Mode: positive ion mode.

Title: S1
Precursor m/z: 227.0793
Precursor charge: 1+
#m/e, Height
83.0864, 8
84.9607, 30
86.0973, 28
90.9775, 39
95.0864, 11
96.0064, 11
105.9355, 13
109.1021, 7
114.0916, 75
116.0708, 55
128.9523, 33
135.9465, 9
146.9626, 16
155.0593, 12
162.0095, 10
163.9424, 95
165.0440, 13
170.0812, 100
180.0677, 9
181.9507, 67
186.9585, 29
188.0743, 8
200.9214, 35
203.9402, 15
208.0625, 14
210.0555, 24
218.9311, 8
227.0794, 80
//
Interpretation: Ion formula probably C11H12N2NaO2+. Another ion of the same compound would help confirm this. RT 1.0 min.

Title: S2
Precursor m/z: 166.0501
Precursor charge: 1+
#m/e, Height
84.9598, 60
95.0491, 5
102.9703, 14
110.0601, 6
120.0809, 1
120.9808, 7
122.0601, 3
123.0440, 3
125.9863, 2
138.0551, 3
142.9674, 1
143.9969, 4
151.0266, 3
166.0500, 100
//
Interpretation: Probably not a sample metabolite as such: calcium adduct ion, CaC2H12N3O3+. RT 1.1 min.

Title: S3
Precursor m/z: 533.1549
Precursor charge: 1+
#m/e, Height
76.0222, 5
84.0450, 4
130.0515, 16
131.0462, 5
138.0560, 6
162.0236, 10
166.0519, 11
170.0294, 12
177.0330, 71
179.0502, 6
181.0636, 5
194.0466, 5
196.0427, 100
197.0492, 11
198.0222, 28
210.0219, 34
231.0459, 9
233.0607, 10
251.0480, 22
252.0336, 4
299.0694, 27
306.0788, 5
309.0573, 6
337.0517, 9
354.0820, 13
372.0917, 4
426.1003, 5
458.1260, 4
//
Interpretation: Ion C20H29N4O11S+, likely [M+H]+ of C20H28N4O11S; structure open. RT 1.1 min.
Assigned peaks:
76.0222 C2H6NS+
131.0462 C4H7N2O3+
170.0294 C3H8NO7+
179.0502 C13H7O+
196.0427 C9H10NO2S+
197.0492 C7H9N4OS+
198.0222 C8H8NO3S+
210.0219 C9H8NO3S+
231.0459 C4H11N2O9+
299.0694 C12H15N2O5S+
337.0517 C10H13N2O11+ (C10H16N2S lost)

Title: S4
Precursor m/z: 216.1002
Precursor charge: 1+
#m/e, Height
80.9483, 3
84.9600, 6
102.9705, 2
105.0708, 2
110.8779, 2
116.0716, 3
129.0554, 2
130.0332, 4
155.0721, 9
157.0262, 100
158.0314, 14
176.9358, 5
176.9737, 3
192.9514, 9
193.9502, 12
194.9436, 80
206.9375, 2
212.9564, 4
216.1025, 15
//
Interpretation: The ion is C11H15NNaO2+. Another ion of the same compound would help confirm this. RT 1.1 min.

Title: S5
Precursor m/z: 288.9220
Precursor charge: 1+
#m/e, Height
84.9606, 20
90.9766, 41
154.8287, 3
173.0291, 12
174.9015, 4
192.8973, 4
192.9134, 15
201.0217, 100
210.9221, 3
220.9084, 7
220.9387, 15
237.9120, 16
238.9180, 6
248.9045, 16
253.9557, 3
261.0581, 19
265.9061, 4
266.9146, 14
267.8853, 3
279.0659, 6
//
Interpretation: Likely inorganic or metal-containing ion. RT 1.1 min.

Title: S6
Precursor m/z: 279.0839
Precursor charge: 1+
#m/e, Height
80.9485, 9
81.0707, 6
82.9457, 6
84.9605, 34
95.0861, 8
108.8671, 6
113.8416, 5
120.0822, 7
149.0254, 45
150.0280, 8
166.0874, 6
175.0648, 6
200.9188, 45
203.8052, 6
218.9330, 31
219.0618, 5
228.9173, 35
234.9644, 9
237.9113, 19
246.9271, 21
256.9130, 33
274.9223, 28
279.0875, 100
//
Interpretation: Precursor loses C2H4O2 to 219.0618. Fragments with one fitting formula: 95.0861 C7H11+. RT 1.2 min.

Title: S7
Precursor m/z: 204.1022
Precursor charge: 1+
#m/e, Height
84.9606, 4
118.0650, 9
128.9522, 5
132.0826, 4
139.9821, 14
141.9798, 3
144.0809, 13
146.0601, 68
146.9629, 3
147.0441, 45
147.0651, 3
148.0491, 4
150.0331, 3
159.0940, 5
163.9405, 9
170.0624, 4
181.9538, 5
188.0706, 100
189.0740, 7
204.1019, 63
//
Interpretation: Ion formula probably C12H14NO2+. RT 1.2 min.
Assigned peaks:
118.0650 C8H8N+ (C4H6O2 lost)
144.0809 C10H10N+ (C2H4O2 lost)
146.0601 C9H8NO+ (C3H6O lost)
147.0441 C9H7O2+ (C3H7N lost)
188.0706 C11H10NO2+ (CH4 lost)
204.1019 C12H14NO2+ precursor
Ranked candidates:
N-cyclopropyl-3-(4-hydroxyphenyl)prop-2-enamide, O=C(C=Cc1ccc(O)cc1)NC1CC1 as [M+H]+ (0.26)
CC(CO)NC(=O)C=Cc1ccc(O)cc1 as [M+H-H2O]+ (0.10)
3-(4-hydroxyphenyl)-N-[(2R)-2-hydroxypropyl]prop-2-enamide, CC(O)CNC(=O)C=Cc1ccc(O)cc1 as [M+H-H2O]+ (0.08)
none of these (0.56)

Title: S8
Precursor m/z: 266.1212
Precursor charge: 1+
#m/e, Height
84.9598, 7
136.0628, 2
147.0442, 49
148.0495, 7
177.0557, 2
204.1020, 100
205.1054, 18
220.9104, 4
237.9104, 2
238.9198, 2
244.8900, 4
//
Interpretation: Ranked ion formulas (unconfirmed): C14H20NO2S+ 0.64. The first would be C14H19NO2S as [M+H]+. Assuming C14H20NO2S+: assigned ions: 204.1020 C12H14NO2+, 147.0442 C9H7O2+. RT 1.2 min.

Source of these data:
Source: Zea mays with Bacillus subtilis
MS platform: Q-Exactive
Study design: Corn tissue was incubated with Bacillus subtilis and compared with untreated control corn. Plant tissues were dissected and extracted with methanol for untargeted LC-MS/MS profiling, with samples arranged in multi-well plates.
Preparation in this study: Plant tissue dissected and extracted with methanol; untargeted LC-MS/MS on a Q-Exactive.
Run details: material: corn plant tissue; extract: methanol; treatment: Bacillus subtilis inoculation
Title: Corn-Bacillus Interaction V
Tags: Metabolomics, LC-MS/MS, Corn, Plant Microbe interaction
